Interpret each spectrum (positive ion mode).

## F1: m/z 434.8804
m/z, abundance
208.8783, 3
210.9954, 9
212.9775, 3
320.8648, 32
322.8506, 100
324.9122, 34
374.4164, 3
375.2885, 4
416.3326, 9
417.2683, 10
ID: Likely inorganic or metal-containing ion. Estimated probability 0.80. tR 81.9 min.

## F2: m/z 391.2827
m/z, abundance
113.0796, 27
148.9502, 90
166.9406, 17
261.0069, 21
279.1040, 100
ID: Tentative composition C24H39O4+. Possibly formed in the source. Some main peaks are unassigned, so the spectrum may be mixed. tR 83.0 min.

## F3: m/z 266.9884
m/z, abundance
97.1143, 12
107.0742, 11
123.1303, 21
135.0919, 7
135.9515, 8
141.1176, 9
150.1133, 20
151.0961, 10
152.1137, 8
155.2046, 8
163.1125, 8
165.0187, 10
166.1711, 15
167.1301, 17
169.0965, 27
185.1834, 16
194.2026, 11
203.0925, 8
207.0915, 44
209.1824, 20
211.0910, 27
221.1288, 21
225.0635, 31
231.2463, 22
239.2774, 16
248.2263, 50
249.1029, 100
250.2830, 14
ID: Likely inorganic or metal-containing ion. This scan alone may not settle the call. Estimated probability 0.78. tR 85.4 min.

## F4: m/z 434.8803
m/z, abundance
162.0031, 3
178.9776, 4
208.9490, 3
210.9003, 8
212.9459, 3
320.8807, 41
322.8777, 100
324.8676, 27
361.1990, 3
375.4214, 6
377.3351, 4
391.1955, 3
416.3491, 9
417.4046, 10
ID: Likely inorganic or metal-containing ion. This scan alone may not settle the call. Estimated probability 0.78. tR 88.5 min.

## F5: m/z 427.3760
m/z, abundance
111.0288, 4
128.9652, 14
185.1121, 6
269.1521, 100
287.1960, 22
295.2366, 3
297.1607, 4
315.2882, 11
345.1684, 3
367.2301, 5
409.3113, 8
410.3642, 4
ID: Ion formula C26H51O4+; adduct and structure open. This scan alone may not settle the call. Some main peaks are unassigned, so the spectrum may be mixed. tR 90.1 min.

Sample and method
Organism or sample type: Mus musculus
Mass spectrometer: LTQ Orbitrap Velos
Preparation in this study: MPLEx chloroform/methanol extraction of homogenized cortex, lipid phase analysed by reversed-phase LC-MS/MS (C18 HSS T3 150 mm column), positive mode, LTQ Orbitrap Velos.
Sample metadata: time: 1 days; extract: MPLEx chloroform/methanol, lipid phase; method: LC-MS/MS lipidomics, positive mode, C18 150 mm; material: brain cortex; treatment: West Nile virus E218A mutant; strain: C57BL/6J
Study: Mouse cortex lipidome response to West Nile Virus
Tags: omics, lipidomics, WNV
MassIVE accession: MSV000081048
